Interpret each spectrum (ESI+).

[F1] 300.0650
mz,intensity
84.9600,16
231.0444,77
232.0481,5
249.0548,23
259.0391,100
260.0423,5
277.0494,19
Tentative formulas, best first: C11H14N3O5S+, score 0.63. Top candidate: [M+H]+ of C11H13N3O5S. Assuming C11H14N3O5S+: assigned ions: 259.0391 C9H11N2O5S+, 231.0444 C8H11N2O4S+. Eluted at 2.4 min.

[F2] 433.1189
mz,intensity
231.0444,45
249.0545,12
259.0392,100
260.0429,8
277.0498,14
Tentative formulas, best first: C19H21N4O6S+, score 0.37. Eluted at 2.4 min.

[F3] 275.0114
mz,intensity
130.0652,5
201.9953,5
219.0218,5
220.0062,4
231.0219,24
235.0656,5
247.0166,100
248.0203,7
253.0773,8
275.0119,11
Mass differences fit CO to 247.0166, CO2 to 231.0219. Eluted at 2.4 min.

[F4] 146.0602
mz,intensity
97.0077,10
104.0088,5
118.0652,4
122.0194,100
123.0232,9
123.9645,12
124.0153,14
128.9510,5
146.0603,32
Tentative composition C9H8NO+. Much of the strong signal is not assigned to this ion. Eluted at 2.7 min.

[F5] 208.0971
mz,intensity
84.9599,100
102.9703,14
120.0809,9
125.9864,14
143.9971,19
Likely calcium adduct ion: CaC5H18N3O3+. (p = 0.67). Eluted at 2.7 min.

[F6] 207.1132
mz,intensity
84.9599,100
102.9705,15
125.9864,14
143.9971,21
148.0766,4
Likely calcium adduct ion: CaC5H19N4O2+. (p = 0.59). Eluted at 3.0 min.

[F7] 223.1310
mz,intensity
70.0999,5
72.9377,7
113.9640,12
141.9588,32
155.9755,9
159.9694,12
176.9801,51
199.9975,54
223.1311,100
Likely inorganic or metal-containing ion. (p = 0.80). Eluted at 3.0 min.

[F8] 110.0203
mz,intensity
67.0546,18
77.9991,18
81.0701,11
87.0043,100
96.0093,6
Unassigned. Eluted at 3.3 min.

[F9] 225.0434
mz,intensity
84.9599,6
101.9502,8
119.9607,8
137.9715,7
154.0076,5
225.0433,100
Likely inorganic or metal-containing ion. (p = 0.65). Eluted at 3.3 min.

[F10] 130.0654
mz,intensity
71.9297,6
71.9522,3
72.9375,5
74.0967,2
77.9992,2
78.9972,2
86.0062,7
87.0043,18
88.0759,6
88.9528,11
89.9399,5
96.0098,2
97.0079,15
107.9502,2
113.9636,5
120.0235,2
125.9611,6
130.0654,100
Tentative composition C9H8N+. This spectrum alone may not be enough to confirm it. Eluted at 3.3 min.

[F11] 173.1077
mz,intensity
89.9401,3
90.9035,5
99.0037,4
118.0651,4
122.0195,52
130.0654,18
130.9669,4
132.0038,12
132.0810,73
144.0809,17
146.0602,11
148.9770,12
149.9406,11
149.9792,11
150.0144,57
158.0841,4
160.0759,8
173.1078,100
Ion formula C11H13N2+; adduct and structure open. Eluted at 3.6 min.

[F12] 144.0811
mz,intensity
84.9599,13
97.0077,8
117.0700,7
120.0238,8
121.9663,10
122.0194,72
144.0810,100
Tentative composition C10H10N+. Possibly formed in the source. Eluted at 3.6 min.

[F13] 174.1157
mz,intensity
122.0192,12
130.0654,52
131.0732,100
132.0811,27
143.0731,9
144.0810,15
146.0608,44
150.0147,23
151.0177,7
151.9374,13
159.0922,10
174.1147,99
Not annotated. Eluted at 4.1 min.

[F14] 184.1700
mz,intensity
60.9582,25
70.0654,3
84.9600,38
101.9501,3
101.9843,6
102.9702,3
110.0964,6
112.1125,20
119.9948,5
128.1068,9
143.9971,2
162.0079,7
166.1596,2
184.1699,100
Likely formula C11H21NO ([M+H]+, ion C11H22NO+). Eluted at 4.6 min.

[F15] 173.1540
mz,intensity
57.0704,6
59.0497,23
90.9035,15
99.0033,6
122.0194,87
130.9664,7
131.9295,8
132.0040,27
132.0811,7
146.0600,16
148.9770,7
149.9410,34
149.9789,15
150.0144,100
Ion formula C10H21O2+; adduct and structure open. Much of the strong signal is not assigned to this ion. Eluted at 4.7 min.

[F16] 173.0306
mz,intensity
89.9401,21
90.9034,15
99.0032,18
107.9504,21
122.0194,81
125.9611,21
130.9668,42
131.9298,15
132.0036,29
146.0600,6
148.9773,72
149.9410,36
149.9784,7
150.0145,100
Likely inorganic or metal-containing ion. (p = 0.80). Eluted at 4.7 min.

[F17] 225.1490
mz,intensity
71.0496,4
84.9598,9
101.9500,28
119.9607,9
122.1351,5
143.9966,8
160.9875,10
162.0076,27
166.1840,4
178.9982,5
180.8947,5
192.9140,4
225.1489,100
Tentative composition C13H21O3+. This spectrum alone may not be enough to confirm it. Eluted at 4.8 min.

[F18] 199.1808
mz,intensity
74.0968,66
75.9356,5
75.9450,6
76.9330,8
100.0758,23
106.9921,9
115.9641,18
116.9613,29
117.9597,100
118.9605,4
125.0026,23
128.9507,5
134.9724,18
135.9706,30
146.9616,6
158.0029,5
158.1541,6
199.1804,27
Tentative composition C11H23N2O+. Much of the strong signal is not assigned to this ion. Eluted at 5.4 min.

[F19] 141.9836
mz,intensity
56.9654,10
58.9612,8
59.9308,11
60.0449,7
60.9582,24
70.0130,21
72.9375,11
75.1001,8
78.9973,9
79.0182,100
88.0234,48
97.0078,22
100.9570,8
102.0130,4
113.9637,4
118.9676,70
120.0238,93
No annotation. Eluted at 5.8 min.

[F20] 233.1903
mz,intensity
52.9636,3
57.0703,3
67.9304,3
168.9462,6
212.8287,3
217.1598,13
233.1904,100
Tentative composition C16H25O+. (p = 0.60). Eluted at 5.8 min.
Annotated peaks: 57.0703: C4H9+; 217.1598: C15H21O+ (loss of CH4); 233.1904: precursor

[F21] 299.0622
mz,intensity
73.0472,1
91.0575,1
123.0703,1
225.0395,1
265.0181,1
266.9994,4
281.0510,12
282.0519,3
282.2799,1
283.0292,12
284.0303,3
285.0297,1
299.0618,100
Likely metal adduct ion. (p = 0.75). Eluted at 5.9 min.

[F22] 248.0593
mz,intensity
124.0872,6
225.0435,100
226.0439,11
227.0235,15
Likely siloxane background ion. (p = 0.95). Eluted at 5.9 min.

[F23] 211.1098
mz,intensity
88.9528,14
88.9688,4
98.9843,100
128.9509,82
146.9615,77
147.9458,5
Likely formula C8H19O4P ([M+H]+, ion C8H20O4P+). Much of the strong signal is not assigned to this ion. Eluted at 6.2 min.

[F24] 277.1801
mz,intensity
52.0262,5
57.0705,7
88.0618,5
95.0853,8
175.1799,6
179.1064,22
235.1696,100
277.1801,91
Tentatively (2,6-ditert-butyl-4-formylphenyl) acetate, CC(=O)Oc1c(C(C)(C)C)cc(C=O)cc1C(C)(C)C or a related isomer (C17H24O3, [M+H]+). (p = 0.50). Eluted at 6.5 min.
Possible structures for C17H24O3 [M+H]+ (probability): (2,6-ditert-butyl-4-formylphenyl) acetate, CC(=O)Oc1c(C(C)(C)C)cc(C=O)cc1C(C)(C)C: 33%; (2,4-ditert-butyl-6-formylphenyl) acetate, CC(=O)Oc1c(C=O)cc(C(C)(C)C)cc1C(C)(C)C: 5%; (3,6-ditert-butyl-2-formylphenyl) acetate, CC(=O)Oc1c(C(C)(C)C)ccc(C(C)(C)C)c1C=O: 3%; CC(=O)OC=C1C=C(C(C)(C)C)C(=O)C(C(C)(C)C)=C1: 3%; other: 56%
Annotated peaks: 57.0705: C4H9+; 95.0853: C7H11+; 179.1064: C11H15O2+ (loss of C6H10O); 235.1696: C15H23O2+ (loss of C2H2O); 277.1801: precursor

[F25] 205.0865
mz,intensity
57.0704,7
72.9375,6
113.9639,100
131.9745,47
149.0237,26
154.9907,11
Tentative composition C12H13O3+. This spectrum alone may not be enough to confirm it. Much of the strong signal is not assigned to this ion. Eluted at 6.7 min.

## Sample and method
Instrument: Q Exactive
Preparation in this study: Sigma standard mixtures with sulfadimethoxine as internal standard; C18 reversed-phase UHPLC on Thermo Q Exactive, LC-MS/MS, 5 µL injection.
Sample metadata: material: Sigma chemical standard mixture; run type: standard; method: C18 reversed-phase UHPLC, Q Exactive, LC-MS/MS
Title: ONR - Primary - Standards
Keywords: metabolomics, ONR, SEED, Standards
